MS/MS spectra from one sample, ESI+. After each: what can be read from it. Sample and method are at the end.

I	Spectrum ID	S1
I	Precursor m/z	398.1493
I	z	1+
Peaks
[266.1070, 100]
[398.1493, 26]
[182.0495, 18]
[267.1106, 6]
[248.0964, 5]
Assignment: [M+H]+ of C16H23N5O5S, probably 2-Methylthioribosyl-trans-zeatin, CSc1nc(NCC=C(C)CO)c2ncn(C3OC(CO)C(O)C3O)c2n1. Elutes at 3.2 min.
Ranked candidates for C16H23N5O5S [M+H]+: 2-Methylthioribosyl-trans-zeatin, CSc1nc(NCC=C(C)CO)c2ncn(C3OC(CO)C(O)C3O)c2n1, p=71%; other, p=29%
Peaks: 182.0495 = C6H8N5S+; 266.1070 = C11H16N5OS+ (*n1cnc2c(NCC=C(C)CO)nc(SC)nc21); 398.1493 = C16H24N5O5S+ precursor

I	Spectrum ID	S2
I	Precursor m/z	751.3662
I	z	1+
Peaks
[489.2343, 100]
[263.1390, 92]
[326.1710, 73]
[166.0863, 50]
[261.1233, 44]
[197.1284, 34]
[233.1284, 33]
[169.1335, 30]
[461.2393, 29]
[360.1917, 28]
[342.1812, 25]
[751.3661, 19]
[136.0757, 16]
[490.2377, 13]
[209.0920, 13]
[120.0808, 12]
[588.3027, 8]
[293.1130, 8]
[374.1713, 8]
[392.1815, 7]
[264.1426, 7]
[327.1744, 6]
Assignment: [M+H]+ of C38H50N6O10; probably CC(C)C(NC(=O)C1CCCN1C(=O)C(N)Cc1ccc(O)cc1)C(=O)NC(CCC(=O)O)C(=O)N1CCCC1C(=O)NC(Cc1ccccc1)C(=O)O or a near isomer. Likely class: Carboxylic acids and derivatives. Elutes at 3.3 min.
Ranked candidates for C38H50N6O10 [M+H]+: CC(C)C(NC(=O)C1CCCN1C(=O)C(N)Cc1ccc(O)cc1)C(=O)NC(CCC(=O)O)C(=O)N1CCCC1C(=O)NC(Cc1ccccc1)C(=O)O, p=79%; other, p=21%
Peaks: 120.0808 = C8H10N+; 136.0757 = C8H10NO+; 166.0863 = C9H12NO2+; 169.1335 = C9H17N2O+; 197.1284 = C10H17N2O2+; 209.0920 = C10H13N2O3+; 233.1284 = C13H17N2O2+; 261.1233 = C14H17N2O3+; 263.1390 = C14H19N2O3+; 326.1710 = C15H24N3O5+; 342.1812 = C19H24N3O3+; 360.1917 = C19H26N3O4+; 374.1713 = C19H24N3O5+; 392.1815 = C19H26N3O6+; 489.2343 = C24H33N4O7+; 588.3027 = C29H42N5O8+; 751.3661 = C38H51N6O10+ precursor

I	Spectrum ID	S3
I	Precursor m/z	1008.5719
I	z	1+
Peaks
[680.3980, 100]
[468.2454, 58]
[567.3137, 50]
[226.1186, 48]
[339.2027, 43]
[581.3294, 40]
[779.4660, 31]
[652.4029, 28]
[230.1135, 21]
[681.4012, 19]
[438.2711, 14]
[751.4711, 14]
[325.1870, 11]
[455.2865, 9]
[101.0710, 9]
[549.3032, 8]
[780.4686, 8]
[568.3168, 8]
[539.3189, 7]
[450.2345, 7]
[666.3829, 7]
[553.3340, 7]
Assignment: [M+H]+ of C46H77N11O14; a weak lead is CCC(C)C(NC(=O)C(CCC(=O)O)NC(=O)C(CC(C)C)NC(=O)C(CCC(N)=O)NC(=O)C1CCCN1C(=O)C(N)C(C)C)C(=O)NC(C(=O)N1CCCC1C(=O)NC(CC(N)=O)C(=O)O)C(C)C or something close to it. Elutes at 3.3 min.
Ranked candidates for C46H77N11O14 [M+H]+: CCC(C)C(NC(=O)C(CCC(=O)O)NC(=O)C(CC(C)C)NC(=O)C(CCC(N)=O)NC(=O)C1CCCN1C(=O)C(N)C(C)C)C(=O)NC(C(=O)N1CCCC1C(=O)NC(CC(N)=O)C(=O)O)C(C)C, p=26%; other, p=74%
Peaks: 101.0710 = C4H9N2O+; 226.1186 = C10H16N3O3+; 230.1135 = C9H16N3O4+

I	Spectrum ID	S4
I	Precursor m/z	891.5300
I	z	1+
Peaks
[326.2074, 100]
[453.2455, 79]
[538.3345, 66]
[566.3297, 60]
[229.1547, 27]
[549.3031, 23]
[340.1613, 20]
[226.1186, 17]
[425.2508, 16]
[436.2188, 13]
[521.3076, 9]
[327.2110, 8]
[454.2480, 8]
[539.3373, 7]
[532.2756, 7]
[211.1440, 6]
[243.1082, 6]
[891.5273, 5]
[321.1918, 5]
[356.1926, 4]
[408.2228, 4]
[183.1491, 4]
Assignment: [M+H]+ of C42H70N10O11; a weak lead is CCC(C)C(NC(=O)C(CC(N)=O)NC(=O)C(CCC(N)=O)NC(=O)C1CCCN1C(=O)C(N)CC(C)C)C(=O)N1CCCC1C(=O)N1CCCC1C(=O)NC(CC(C)C)C(=O)O or something close to it. Elutes at 3.4 min.
Ranked candidates for C42H70N10O11 [M+H]+: CCC(C)C(NC(=O)C(CC(N)=O)NC(=O)C(CCC(N)=O)NC(=O)C1CCCN1C(=O)C(N)CC(C)C)C(=O)N1CCCC1C(=O)N1CCCC1C(=O)NC(CC(C)C)C(=O)O, p=13%; other, p=87%
Peaks: 183.1491 = C10H19N2O+; 211.1440 = C11H19N2O2+; 226.1186 = C10H16N3O3+; 229.1547 = C11H21N2O3+; 891.5273 = C42H71N10O11+ precursor

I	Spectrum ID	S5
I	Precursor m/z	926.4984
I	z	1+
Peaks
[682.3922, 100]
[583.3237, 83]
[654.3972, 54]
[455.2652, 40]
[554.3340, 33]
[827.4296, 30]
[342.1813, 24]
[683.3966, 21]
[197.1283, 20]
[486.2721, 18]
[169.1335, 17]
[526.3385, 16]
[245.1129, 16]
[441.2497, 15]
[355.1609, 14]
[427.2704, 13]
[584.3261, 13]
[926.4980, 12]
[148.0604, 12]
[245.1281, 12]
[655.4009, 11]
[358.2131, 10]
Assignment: [M+H]+ of C45H67N9O12; a weak lead is CCC(C)C(NC(=O)C(Cc1ccccc1)NC(=O)C1CCCN1C(=O)C1CCCN1C(=O)C(N)C(C)C)C(=O)NC(CCC(N)=O)C(=O)N1CCCC1C(=O)NC(CCC(=O)O)C(=O)O or something close to it. Elutes at 3.4 min.
Peaks: 148.0604 = C5H10NO4+; 169.1335 = C9H17N2O+; 197.1283 = C10H17N2O2+; 245.1129 = C10H17N2O5+; 245.1281 = C14H17N2O2+; 342.1813 = C19H24N3O3+; 358.2131 = C20H28N3O3+; 827.4296 = C40H59N8O11+ loss of C5H9NO; 926.4980 = C45H68N9O12+ precursor

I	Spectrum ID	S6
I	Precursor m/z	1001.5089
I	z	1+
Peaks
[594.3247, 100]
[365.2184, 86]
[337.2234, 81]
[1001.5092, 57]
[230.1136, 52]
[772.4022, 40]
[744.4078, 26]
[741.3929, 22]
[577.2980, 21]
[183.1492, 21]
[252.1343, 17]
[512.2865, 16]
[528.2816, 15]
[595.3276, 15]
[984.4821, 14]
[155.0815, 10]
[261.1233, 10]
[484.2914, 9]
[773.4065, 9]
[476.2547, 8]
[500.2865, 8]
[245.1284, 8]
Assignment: [M+H]+ of C50H68N10O12; a weak lead is CCC(C)C(NC(=O)C1CCCN1C(=O)CNC(=O)C1CCCN1C(=O)C(Cc1ccccc1)NC(=O)C1CCCN1C(=O)C(N)Cc1ccc(O)cc1)C(=O)N1CCCC1C(=O)NC(CC(N)=O)C(=O)O or something close to it. Likely class: Carboxylic acids and derivatives. Elutes at 3.5 min.
Ranked candidates for C50H68N10O12 [M+H]+: CCC(C)C(NC(=O)C1CCCN1C(=O)CNC(=O)C1CCCN1C(=O)C(Cc1ccccc1)NC(=O)C1CCCN1C(=O)C(N)Cc1ccc(O)cc1)C(=O)N1CCCC1C(=O)NC(CC(N)=O)C(=O)O, p=38%; other, p=62%
Peaks: 155.0815 = C7H11N2O2+; 183.1492 = C10H19N2O+; 230.1136 = C9H16N3O4+; 245.1284 = C14H17N2O2+; 252.1343 = C12H18N3O3+; 261.1233 = C14H17N2O3+; 984.4821 = C50H66N9O12+ loss of NH3; 1001.5092 = C50H69N10O12+ precursor

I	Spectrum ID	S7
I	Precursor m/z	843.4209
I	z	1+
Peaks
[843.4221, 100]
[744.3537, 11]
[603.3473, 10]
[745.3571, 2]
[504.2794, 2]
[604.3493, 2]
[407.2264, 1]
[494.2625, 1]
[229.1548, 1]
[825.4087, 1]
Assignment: Likely formula C38H60N8O12 ([M+Na]+, ion C38H60N8NaO12+). This ion alone may not settle the call. Elutes at 3.5 min.
Peaks: 229.1548 = C11H21N2O3+; 825.4087 = C38H58N8NaO11+ loss of H2O; 843.4221 = C38H60N8NaO12+ precursor

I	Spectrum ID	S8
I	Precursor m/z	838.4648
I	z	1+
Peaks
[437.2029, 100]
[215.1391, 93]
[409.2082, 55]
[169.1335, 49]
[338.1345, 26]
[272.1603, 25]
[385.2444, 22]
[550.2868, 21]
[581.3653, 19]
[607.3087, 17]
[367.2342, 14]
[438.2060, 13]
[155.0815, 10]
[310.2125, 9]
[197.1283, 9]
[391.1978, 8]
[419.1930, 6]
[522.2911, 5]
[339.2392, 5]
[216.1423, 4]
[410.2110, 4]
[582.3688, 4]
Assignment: Best ion formula, uncertain: C38H64N9O12+. This ion alone may not settle the call. Elutes at 3.5 min.
Peaks: 155.0815 = C7H11N2O2+; 169.1335 = C9H17N2O+; 197.1283 = C10H17N2O2+; 215.1391 = C10H19N2O3+; 272.1603 = C12H22N3O4+; 310.2125 = C16H28N3O3+

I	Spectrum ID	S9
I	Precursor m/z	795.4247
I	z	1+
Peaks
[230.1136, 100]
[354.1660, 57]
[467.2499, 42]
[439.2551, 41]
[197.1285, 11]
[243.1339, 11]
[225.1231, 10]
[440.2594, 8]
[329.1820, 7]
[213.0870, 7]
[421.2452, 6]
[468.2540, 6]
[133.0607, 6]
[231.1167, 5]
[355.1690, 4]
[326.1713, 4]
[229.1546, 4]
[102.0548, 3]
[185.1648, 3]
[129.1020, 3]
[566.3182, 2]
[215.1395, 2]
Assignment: Likely formula C36H58N8O12 ([M+H]+, ion C36H59N8O12+). Elutes at 3.5 min.
Ranked candidates for C36H58N8O12 [M+H]+: CCC(C)C(NC(=O)C(CCC(=O)O)NC(=O)C(CC(C)C)NC(=O)C1CCC(=O)N1)C(=O)NC(C(=O)N1CCCC1C(=O)NC(CC(N)=O)C(=O)O)C(C)C (in silico), p=8%; CCC(C)C(NC(=O)C1CCC(=O)N1)C(=O)NC(CCC(=O)O)C(=O)NC(C(=O)NC(C(=O)N1CCCC1C(=O)NC(CC(N)=O)C(=O)O)C(C)C)C(C)CC (in silico), p=3%; other, p=89%
Peaks: 133.0607 = C4H9N2O3+; 197.1285 = C10H17N2O2+; 213.0870 = C9H13N2O4+; 225.1231 = C11H17N2O3+; 230.1136 = C9H16N3O4+; 243.1339 = C11H19N2O4+

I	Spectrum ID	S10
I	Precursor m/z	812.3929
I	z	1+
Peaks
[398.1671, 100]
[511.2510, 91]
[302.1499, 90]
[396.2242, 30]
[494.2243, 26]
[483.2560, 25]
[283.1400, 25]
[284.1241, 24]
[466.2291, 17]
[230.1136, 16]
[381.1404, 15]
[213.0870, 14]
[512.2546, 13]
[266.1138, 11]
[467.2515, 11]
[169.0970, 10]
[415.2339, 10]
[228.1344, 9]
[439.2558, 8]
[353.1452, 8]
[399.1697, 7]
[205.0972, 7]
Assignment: Likely formula C38H53N9O11 ([M+H]+, ion C38H54N9O11+). Elutes at 3.5 min.
Peaks: 169.0970 = C8H13N2O2+; 205.0972 = C11H13N2O2+; 213.0870 = C9H13N2O4+; 228.1344 = C10H18N3O3+; 230.1136 = C9H16N3O4+; 302.1499 = C16H20N3O3+

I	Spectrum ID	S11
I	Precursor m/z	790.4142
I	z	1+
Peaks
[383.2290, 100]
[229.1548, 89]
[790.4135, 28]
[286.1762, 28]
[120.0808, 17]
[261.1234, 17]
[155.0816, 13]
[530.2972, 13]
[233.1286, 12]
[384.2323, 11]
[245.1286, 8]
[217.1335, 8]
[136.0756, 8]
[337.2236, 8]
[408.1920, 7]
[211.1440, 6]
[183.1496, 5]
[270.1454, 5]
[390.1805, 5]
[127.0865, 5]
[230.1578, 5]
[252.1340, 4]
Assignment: [M+H]+ of C41H55N7O9; probably CCC(C)C(NC(=O)C1CCCN1C(=O)CNC(=O)C1CCCN1C(=O)C(Cc1ccccc1)NC(=O)C1CCCN1C(=O)C(N)Cc1ccc(O)cc1)C(=O)O or a near isomer. Elutes at 3.7 min.
Ranked candidates for C41H55N7O9 [M+H]+: CCC(C)C(NC(=O)C1CCCN1C(=O)CNC(=O)C1CCCN1C(=O)C(Cc1ccccc1)NC(=O)C1CCCN1C(=O)C(N)Cc1ccc(O)cc1)C(=O)O, p=72%; other, p=28%
Peaks: 120.0808 = C8H10N+; 127.0865 = C6H11N2O+; 136.0756 = C8H10NO+; 155.0816 = C7H11N2O2+; 183.1496 = C10H19N2O+; 211.1440 = C11H19N2O2+; 217.1335 = C13H17N2O+; 229.1548 = C11H21N2O3+; 233.1286 = C13H17N2O2+; 245.1286 = C14H17N2O2+; 252.1340 = C12H18N3O3+; 261.1234 = C14H17N2O3+; 390.1805 = C23H24N3O3+; 530.2972 = C27H40N5O6+; 790.4135 = C41H56N7O9+ precursor

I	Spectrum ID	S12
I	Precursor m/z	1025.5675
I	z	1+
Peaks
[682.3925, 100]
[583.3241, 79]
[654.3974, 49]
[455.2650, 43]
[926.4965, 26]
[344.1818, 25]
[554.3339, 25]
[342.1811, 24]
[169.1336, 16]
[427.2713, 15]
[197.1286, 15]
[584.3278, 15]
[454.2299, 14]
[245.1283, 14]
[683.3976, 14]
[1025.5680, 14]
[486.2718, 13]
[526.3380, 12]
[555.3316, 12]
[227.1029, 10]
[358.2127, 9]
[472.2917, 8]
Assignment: Best ion formula, uncertain: C50H77N10O13+. Elutes at 3.7 min.
Peaks: 169.1336 = C9H17N2O+; 197.1286 = C10H17N2O2+; 245.1283 = C14H17N2O2+; 342.1811 = C19H24N3O3+; 358.2127 = C20H28N3O3+; 926.4965 = C45H68N9O12+ loss of C5H9NO; 1025.5680 = C50H77N10O13+ precursor

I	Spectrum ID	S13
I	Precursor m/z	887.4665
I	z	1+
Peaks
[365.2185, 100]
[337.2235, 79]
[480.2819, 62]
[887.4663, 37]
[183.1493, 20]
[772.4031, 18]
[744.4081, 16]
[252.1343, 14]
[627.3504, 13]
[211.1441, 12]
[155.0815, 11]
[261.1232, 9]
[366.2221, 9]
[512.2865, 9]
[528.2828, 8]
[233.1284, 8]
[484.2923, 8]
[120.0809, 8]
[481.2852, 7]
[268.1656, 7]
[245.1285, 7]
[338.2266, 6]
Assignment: Likely formula C46H62N8O10 ([M+H]+, ion C46H63N8O10+). Likely class: Carboxylic acids and derivatives. Elutes at 3.9 min.
Ranked candidates for C46H62N8O10 [M+H]+: CCC(C)C(NC(=O)C1CCCN1C(=O)CNC(=O)C1CCCN1C(=O)C(Cc1ccccc1)NC(=O)C1CCCN1C(=O)C(N)Cc1ccc(O)cc1)C(=O)N1CCCC1C(=O)O, p=30%; CC(C)CC(NC(=O)C1CCCN1C(=O)CNC(=O)C1CCCN1C(=O)C(Cc1ccccc1)NC(=O)C1CCCN1C(=O)C(N)Cc1ccc(O)cc1)C(=O)N1CCCC1C(=O)O (in silico), p=3%; other, p=67%
Peaks: 120.0809 = C8H10N+; 155.0815 = C7H11N2O2+; 183.1493 = C10H19N2O+; 211.1441 = C11H19N2O2+; 233.1284 = C13H17N2O2+; 245.1285 = C14H17N2O2+; 252.1343 = C12H18N3O3+; 261.1232 = C14H17N2O3+; 268.1656 = C13H22N3O3+; 887.4663 = C46H63N8O10+ precursor

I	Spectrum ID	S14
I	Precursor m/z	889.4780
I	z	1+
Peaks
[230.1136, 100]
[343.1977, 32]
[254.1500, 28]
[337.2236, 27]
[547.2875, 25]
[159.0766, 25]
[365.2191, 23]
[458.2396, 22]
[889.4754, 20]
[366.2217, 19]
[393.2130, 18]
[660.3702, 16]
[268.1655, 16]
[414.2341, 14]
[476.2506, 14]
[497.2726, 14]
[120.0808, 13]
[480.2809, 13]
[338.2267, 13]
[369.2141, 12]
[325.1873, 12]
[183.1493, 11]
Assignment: Likely formula C46H64N8O10 ([M+H]+, ion C46H65N8O10+). Likely class: Carboxylic acids and derivatives. This scan alone may not settle the call. Elutes at 3.9 min.
Ranked candidates for C46H64N8O10 [M+H]+: CCC(C)C(NC(=O)C1CCCN1C(=O)CNC(=O)C1CCCN1C(=O)C(Cc1ccccc1)NC(=O)C1CCCN1C(=O)C(Cc1ccc(O)cc1)NC(=O)C(N)C(C)C)C(=O)O, p=31%; other, p=69%
Peaks: 120.0808 = C8H10N+; 159.0766 = C6H11N2O3+; 183.1493 = C10H19N2O+; 254.1500 = C12H20N3O3+; 268.1655 = C13H22N3O3+; 889.4754 = C46H65N8O10+ precursor

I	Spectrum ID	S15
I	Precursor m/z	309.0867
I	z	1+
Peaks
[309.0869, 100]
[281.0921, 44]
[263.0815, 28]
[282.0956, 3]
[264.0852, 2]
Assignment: [M+H]+ of C17H12N2O4, probably Flazin, O=C(O)c1cc2c([nH]c3ccccc32)c(-c2ccc(CO)o2)n1. Elutes at 4.0 min.
Ranked candidates for C17H12N2O4 [M+H]+: Flazin, O=C(O)c1cc2c([nH]c3ccccc32)c(-c2ccc(CO)o2)n1, p=76%; other, p=24%
Peaks: 263.0815 = C16H11N2O2+ loss of CH2O2; 281.0921 = C16H13N2O3+ loss of CO; 309.0869 = C17H13N2O4+ precursor

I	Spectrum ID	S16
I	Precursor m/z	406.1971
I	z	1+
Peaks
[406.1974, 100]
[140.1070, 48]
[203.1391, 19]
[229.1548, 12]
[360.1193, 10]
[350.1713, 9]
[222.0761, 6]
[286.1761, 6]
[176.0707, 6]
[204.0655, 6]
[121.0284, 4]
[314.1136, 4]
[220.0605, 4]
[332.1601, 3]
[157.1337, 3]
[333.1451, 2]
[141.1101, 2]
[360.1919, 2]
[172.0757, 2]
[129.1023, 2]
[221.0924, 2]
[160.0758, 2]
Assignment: Likely formula C20H27N3O6 ([M+H]+, ion C20H28N3O6+). Elutes at 4.5 min.
Ranked candidates for C20H27N3O6 [M+H]+: imidapril, CCOC(=O)C(CCc1ccccc1)NC(C)C(=O)N1C(=O)N(C)CC1C(=O)O, p=7%; O=C(Nc1ccc2c(c1)OCO2)NC1CCC(CCNC(=O)C2CC2)OC1CO, p=5%; other, p=88%
Peaks: 121.0284 = C7H5O2+; 129.1023 = C6H13N2O+; 140.1070 = C8H14NO+; 157.1337 = C8H17N2O+; 172.0757 = C11H10NO+; 176.0707 = C10H10NO2+; 203.1391 = C9H19N2O3+; 204.0655 = C11H10NO3+; 220.0605 = C11H10NO4+; 222.0761 = C11H12NO4+; 229.1548 = C11H21N2O3+; 286.1761 = C13H24N3O4+; 332.1601 = C17H22N3O4+ loss of C3H6O2; 333.1451 = C17H21N2O5+ loss of C3H7NO; 350.1713 = C17H24N3O5+ loss of C3H4O; 360.1919 = C19H26N3O4+ loss of CH2O2; 406.1974 = C20H28N3O6+ precursor

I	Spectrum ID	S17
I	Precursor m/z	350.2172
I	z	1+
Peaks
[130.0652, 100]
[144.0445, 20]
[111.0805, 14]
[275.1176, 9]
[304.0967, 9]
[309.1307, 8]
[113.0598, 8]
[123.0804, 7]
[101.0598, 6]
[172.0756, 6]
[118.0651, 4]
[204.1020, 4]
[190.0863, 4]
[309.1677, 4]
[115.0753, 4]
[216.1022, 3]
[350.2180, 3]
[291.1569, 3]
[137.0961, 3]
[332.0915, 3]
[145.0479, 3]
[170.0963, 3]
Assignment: Composition C16H32NO7+; not identified further. This scan alone may not settle the call. Elutes at 4.6 min.
Peaks: 101.0598 = C5H9O2+; 111.0805 = C7H11O+; 113.0598 = C6H9O2+; 123.0804 = C8H11O+; 172.0756 = C11H10NO+; 190.0863 = C11H12NO2+; 350.2180 = C16H32NO7+ precursor

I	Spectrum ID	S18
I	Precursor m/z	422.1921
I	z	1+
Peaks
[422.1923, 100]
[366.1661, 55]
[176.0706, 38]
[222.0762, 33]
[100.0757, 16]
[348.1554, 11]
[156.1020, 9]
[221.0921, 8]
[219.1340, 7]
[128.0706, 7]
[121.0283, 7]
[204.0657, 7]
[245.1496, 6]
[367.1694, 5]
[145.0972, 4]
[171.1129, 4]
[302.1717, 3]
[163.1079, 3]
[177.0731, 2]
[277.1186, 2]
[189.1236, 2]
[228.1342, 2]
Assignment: Likely formula C20H27N3O7 ([M+H]+, ion C20H28N3O7+). Likely class: Carboxylic acids and derivatives. Elutes at 4.6 min.
Ranked candidates for C20H27N3O7 [M+H]+: CCC(=O)N(O)CCCCC(NC(=O)C1N=C(c2ccccc2O)OC1C)C(=O)O (in silico), p=13%; other, p=87%
Peaks: 100.0757 = C5H10NO+; 121.0283 = C7H5O2+; 128.0706 = C6H10NO2+; 145.0972 = C6H13N2O2+; 156.1020 = C8H14NO2+; 163.1079 = C6H15N2O3+; 171.1129 = C8H15N2O2+; 176.0706 = C10H10NO2+; 204.0657 = C11H10NO3+; 219.1340 = C9H19N2O4+; 221.0921 = C11H13N2O3+; 222.0762 = C11H12NO4+; 245.1496 = C11H21N2O4+; 302.1717 = C13H24N3O5+; 348.1554 = C17H22N3O5+ loss of C3H6O2; 366.1661 = C17H24N3O6+ loss of C3H4O; 422.1923 = C20H28N3O7+ precursor

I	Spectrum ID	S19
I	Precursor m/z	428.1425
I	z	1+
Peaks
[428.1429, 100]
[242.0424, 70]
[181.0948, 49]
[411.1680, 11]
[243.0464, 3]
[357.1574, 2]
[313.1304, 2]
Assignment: Formula candidates: C19H23N3NaO7+, score 0.13. Elutes at 4.7 min.

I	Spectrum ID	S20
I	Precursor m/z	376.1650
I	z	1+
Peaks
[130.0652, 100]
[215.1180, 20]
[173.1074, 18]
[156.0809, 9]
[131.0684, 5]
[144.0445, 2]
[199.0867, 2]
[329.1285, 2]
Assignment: Likely formula C22H21N3O3 ([M+H]+, ion C22H22N3O3+). Elutes at 4.9 min.
Ranked candidates for C22H21N3O3 [M+H]+: O=C(Cc1c[nH]c2ccccc12)NC(CCc1c[nH]c2ccccc12)C(=O)O, p=25%; other, p=75%
Peaks: 130.0652 = C9H8N+; 156.0809 = C11H10N+; 173.1074 = C11H13N2+; 215.1180 = C13H15N2O+

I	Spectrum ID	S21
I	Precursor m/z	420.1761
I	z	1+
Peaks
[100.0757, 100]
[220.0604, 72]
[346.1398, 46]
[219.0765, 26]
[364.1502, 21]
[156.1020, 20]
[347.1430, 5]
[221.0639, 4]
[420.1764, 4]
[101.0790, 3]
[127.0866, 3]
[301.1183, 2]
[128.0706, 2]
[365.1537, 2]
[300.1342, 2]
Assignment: [M+H]+ of C20H25N3O7; best candidate, uncertain: COC(=O)C(CCCCN(O)C(C)=O)NC(=O)c1nc(-c2ccccc2O)oc1C. Likely class: Carboxylic acids and derivatives. Elutes at 5.0 min.
Ranked candidates for C20H25N3O7 [M+H]+: COC(=O)C(CCCCN(O)C(C)=O)NC(=O)c1nc(-c2ccccc2O)oc1C, p=59%; other, p=41%
Peaks: 100.0757 = C5H10NO+; 156.1020 = C8H14NO2+; 219.0765 = C11H11N2O3+; 220.0604 = C11H10NO4+; 346.1398 = C17H20N3O5+ loss of C3H6O2; 364.1502 = C17H22N3O6+ loss of C3H4O; 420.1764 = C20H26N3O7+ precursor

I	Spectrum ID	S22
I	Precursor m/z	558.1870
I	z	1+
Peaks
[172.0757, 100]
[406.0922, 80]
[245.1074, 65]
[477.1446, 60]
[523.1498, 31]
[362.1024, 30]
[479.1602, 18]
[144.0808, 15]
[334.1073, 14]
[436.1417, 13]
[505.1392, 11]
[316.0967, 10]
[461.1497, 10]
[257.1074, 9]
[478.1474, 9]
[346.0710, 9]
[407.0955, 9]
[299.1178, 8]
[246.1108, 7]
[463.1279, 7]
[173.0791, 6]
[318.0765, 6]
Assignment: Best ion formula, uncertain: C30H28N3O8+. Elutes at 5.1 min.
Peaks: 144.0808 = C10H10N+; 172.0757 = C11H10NO+; 245.1074 = C17H13N2+; 257.1074 = C18H13N2+; 299.1178 = C20H15N2O+; 316.0967 = C20H14NO3+; 318.0765 = C19H12NO4+; 334.1073 = C20H16NO4+; 346.0710 = C20H12NO5+; 362.1024 = C21H16NO5+; 406.0922 = C22H16NO7+; 436.1417 = C27H20N2O4+•; 461.1497 = C29H21N2O4+ loss of CH7NO4; 463.1279 = C28H19N2O5+ loss of C2H9NO3; 477.1446 = C29H21N2O5+ loss of CH7NO3; 479.1602 = C29H23N2O5+ loss of CH5NO3; 505.1392 = C30H21N2O6+ loss of 2 H2O + NH3; 523.1498 = C30H23N2O7+ loss of H2O + NH3

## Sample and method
Species: Streptomyces sp.
MS platform: Q Exactive
Study design: Culture extracts of about 100 Streptomyces strains grown on ISP-2 agar medium were profiled by untargeted LC-MS/MS to expand public MS/MS data on actinomycete natural products. The design is a survey of many strains, with no treatment comparison.
Sample: method: C18 reversed phase, positive mode DDA, Q Exactive; extract: methanol; medium: ISP-2 agar; time: 14 days; material: culture extract
Dataset: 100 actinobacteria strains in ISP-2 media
